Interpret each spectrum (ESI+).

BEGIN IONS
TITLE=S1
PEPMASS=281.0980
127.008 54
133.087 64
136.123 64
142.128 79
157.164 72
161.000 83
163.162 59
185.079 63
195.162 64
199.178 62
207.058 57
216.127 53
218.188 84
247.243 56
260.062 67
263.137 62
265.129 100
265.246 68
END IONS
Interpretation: Tentative composition C14H17O6+. May be an in-source fragment. Much of the strong signal is not assigned to this ion. It comes off at 2.3 min.

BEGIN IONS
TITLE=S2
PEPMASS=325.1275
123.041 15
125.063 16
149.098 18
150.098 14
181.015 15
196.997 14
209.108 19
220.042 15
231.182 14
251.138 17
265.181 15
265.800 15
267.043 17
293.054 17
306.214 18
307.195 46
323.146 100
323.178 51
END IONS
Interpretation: Neutral losses: C6H8O6 to 149.098. No confident formula. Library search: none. It comes off at 3.5 min.

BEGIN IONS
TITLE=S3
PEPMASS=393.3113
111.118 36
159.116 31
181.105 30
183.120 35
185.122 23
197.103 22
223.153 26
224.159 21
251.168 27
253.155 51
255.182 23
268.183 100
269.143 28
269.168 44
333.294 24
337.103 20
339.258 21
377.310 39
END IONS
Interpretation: Neutral losses: C2H4O2 to 333.294. Low-mass fragments fit 111.118 C8H15+. No confident formula. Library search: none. It comes off at 9.0 min.

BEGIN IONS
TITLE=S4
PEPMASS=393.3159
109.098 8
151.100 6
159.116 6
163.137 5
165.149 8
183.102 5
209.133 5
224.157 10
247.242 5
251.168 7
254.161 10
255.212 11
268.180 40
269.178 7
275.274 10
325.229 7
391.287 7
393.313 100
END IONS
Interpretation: Ranked ion formulas (unconfirmed): C28H41O+ (45% of fragment height). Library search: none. It comes off at 9.0 min.

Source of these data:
Organism or sample type: Homo sapiens
Instrument: maXis
This injection: method: reverse phase C18, positive ESI, maXis II; treatment: decomposition of donor body outdoors; clinical group: deceased; extract: 80% methanol; material: skin swab
Dataset: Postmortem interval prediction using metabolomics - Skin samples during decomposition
